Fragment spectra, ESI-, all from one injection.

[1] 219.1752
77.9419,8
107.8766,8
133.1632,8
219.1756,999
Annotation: Tentative composition C15H23O-. RT = 583 s

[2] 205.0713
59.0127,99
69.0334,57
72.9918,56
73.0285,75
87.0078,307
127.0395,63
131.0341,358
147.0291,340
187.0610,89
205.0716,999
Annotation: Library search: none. No confident formula. Neutral losses: H2O to 187.0610, C5H8O4 to 73.0285, C6H10O4 to 59.0127. RT = 372 s

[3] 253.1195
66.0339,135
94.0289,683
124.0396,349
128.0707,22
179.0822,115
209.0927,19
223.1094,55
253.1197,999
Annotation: Ion formula C12H17N2O4-; adduct and structure open. A better scan would help confirm this. RT = 431 s

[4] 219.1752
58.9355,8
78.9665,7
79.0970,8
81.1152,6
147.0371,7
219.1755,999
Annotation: Tentative composition C15H23O-. RT = 1504 s

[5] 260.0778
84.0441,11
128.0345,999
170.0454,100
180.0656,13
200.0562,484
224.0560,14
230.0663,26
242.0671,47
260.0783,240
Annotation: Ion formula C10H14NO7-; adduct and structure open. RT = 507 s

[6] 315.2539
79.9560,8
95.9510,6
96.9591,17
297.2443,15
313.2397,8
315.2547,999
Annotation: Ion formula C18H35O4-; adduct and structure open. A better scan would help confirm this. RT = 181 s

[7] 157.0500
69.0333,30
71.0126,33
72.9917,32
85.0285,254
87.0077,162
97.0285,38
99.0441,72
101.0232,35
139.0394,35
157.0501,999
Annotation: Tentative composition C7H9O4-. RT = 510 s

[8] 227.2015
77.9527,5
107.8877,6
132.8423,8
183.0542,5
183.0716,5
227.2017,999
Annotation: Tentative composition C14H27O2-. RT = 171 s

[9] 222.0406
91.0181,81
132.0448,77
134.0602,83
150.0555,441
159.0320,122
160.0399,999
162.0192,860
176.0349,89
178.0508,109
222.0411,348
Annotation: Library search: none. No confident formula. Neutral losses: CO2 to 178.0508, C2H4O2 to 162.0192. RT = 539 s

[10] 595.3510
59.0128,32
124.0759,83 C5H8N4-•
134.0967,310
245.1662,25
247.1817,23
257.1664,37 C16H21N2O-
259.1820,832 C16H23N2O-
291.1719,278 C16H23N2O3-
523.3289,26
595.3508,999 precursor
Annotation: Likely Stercobilinogen, CCC1C(=O)NC(Cc2[nH]c(Cc3[nH]c(CC4NC(=O)C(C)C4CC)c(C)c3CCC(=O)O)c(CCC(=O)O)c2C)C1C (C33H48N4O6, [M-H]-). Class: Tetrapyrroles and derivatives. (p = 0.73). RT = 198 s.
Structure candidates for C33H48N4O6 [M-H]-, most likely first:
73% Stercobilinogen, CCC1C(=O)NC(Cc2[nH]c(Cc3[nH]c(CC4NC(=O)C(C)C4CC)c(C)c3CCC(=O)O)c(CCC(=O)O)c2C)C1C
27% none of these

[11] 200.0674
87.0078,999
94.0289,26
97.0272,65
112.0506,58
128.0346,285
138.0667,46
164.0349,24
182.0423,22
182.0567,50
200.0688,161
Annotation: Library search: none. Formula candidates: C7H10N3O4-, score 0.76. The first would be C7H11N3O4 as [M-H]-. Assuming C7H10N3O4-: fragments: 182.0567 C7H8N3O3-, 138.0667 C6H8N3O-, 128.0346 C5H6NO3-. RT = 574 s

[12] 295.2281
79.9562,11
96.9589,8
171.1023,39 C9H15O3-
195.1387,58 C12H19O2-
277.2177,134 C18H29O2- loss of H2O
295.2283,999 precursor
Annotation: Tentatively the lipid FA 18:2;O (C18H32O3, [M-H]-). (p = 0.58). RT = 173 s

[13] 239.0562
59.0128,135
108.0203,37
135.0445,169 C8H7O2-
136.0522,33
151.0755,33
179.0345,40 C9H7O4- loss of C2H4O2
180.0423,36 C9H8O4-•
195.0660,169 C10H11O4- loss of CO2
224.0325,38 C10H8O6-•
239.0561,999 precursor
Annotation: Tentative composition C11H11O6-. (p = 0.89). RT = 592 s

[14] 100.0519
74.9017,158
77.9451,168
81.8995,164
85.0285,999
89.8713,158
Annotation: Tentative composition C3H6N3O-. (p = 0.81). RT = 472 s

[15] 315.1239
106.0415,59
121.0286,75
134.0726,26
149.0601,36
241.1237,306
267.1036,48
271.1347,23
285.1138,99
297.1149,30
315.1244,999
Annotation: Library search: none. No confident formula. Neutral losses: CH2O to 285.1138, C2H2O3 to 241.1237. Low-mass fragments fit 134.0726 C7H8N3-. RT = 276 s

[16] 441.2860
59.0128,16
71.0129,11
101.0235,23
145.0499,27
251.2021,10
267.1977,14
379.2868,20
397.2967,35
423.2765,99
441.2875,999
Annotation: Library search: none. No confident formula. Neutral losses: H2O to 423.2765, CO2 to 397.2967. RT = 212 s

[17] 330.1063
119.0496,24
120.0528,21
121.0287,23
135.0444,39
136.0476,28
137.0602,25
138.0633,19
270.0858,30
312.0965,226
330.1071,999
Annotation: Tentative composition C18H17O6-. The selected precursor is its M+1 isotope peak. RT = 468 s

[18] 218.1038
71.0491,53
88.0394,402
92.0243,47
107.0353,118 C3H7O4-
117.0197,43 C4H5O4-
133.0510,99 C5H9O4- loss of C4H7NO
134.0464,174 C4H8NO4- loss of C5H8O
146.0816,180 C6H12NO3- loss of C3H4O2
160.0623,999 C6H10NO4- loss of C3H6O
218.1039,596 precursor
Annotation: Tentative composition C9H16NO5-. The call may need more than this one scan. (p = 0.83). RT = 372 s

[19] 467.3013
59.0128,29
71.0125,21
120.0807,22
129.0914,46 C7H13O2-
145.0498,55
257.1753,23 C14H25O4-
405.3019,27 C25H41O4- loss of CH2O3
423.3128,460 C25H43O5- loss of CO2
449.2895,44 C26H41O6- loss of H2O
467.3015,999 precursor
Annotation: Tentatively cholic acid, CC(CCC(=O)O)C1CCC2C3C(O)CC4CC(O)CCC4(C)C3CC(O)C12C or a related isomer (C24H40O5, [M+CH3COO]-). This ion alone may not settle the call. (p = 0.52). RT = 206 s

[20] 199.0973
93.0332,10
137.0966,63 C9H13O- loss of CH2O3
155.1072,999 C9H15O2- loss of CO2
199.0971,208 precursor
Annotation: Ion C10H15O4-, likely [M-H]- of C10H16O4; structure open. (p = 0.76). RT = 482 s

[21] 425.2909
59.0127,10
83.0493,9
101.0232,16
145.0499,11 C6H9O4-
251.2026,10 C16H27O2-
300.3289,10
363.2907,28 C23H39O3- loss of CH2O3
381.3027,34 C23H41O4- loss of CO2
407.2813,97 C24H39O5- loss of H2O
425.2923,999 precursor
Annotation: Ion C24H41O6-, likely [M-H]- of C24H42O6; structure open. (p = 0.90). RT = 194 s

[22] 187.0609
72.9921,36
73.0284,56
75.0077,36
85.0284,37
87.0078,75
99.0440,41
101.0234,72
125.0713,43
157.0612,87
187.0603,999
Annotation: Tentative composition C8H11O5-. RT = 488 s

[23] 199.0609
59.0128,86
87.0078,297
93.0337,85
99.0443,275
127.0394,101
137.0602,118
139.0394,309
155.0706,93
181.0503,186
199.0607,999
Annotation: Tentative composition C9H11O5-. The call may need more than this one scan. RT = 358 s

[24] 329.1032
59.0129,19
119.0494,41
121.0287,41
135.0443,71
136.0521,18
137.0600,42
165.0551,23 C9H9O3-
269.0826,31 C16H13O4- loss of C2H4O2
311.0932,239 C18H15O5- loss of H2O
329.1037,999 precursor
Annotation: Tentative composition C18H17O6-. This ion alone may not settle the call. (p = 0.52). RT = 471 s

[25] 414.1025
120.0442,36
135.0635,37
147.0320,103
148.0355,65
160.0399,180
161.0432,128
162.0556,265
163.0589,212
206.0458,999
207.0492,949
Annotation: Tentative composition C20H17N2O8-. The selected precursor is its M+1 isotope peak. (p = 0.74). RT = 468 s

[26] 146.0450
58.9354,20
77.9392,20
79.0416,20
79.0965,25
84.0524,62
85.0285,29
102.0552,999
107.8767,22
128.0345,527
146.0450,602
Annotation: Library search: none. No confident formula. Neutral losses: H2O to 128.0345, CO2 to 102.0552. RT = 692 s

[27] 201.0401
83.0492,496
95.0490,53
99.0075,28
107.8804,20
113.0601,83 C6H9O2- loss of C2O4
127.0394,128 C6H7O3- loss of C2H2O3
129.0549,245
139.0394,152 C7H7O3- loss of CH2O3
157.0501,999 C7H9O4- loss of CO2
201.0404,811 precursor
Annotation: Tentative composition C8H9O6-. This ion alone may not settle the call. (p = 0.76). RT = 656 s

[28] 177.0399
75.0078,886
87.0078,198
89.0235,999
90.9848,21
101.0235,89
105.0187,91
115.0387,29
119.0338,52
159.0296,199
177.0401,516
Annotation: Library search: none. No confident formula. Neutral losses: H2O to 159.0296. Low-mass fragments fit 105.0187 C3H5O4-. RT = 684 s

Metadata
Organism: Homo sapiens
MS platform: Thermo Q Exactive HF hybrid Orbitrap
Clinical group: not peanut allergic (tolerant)
Material: feces
Run details: allergic infant: Tolerant 8 yrs; chromatography: HILIC; SeQuant ZIC-pHILIC (150 x 2.1 mm,5um)
Data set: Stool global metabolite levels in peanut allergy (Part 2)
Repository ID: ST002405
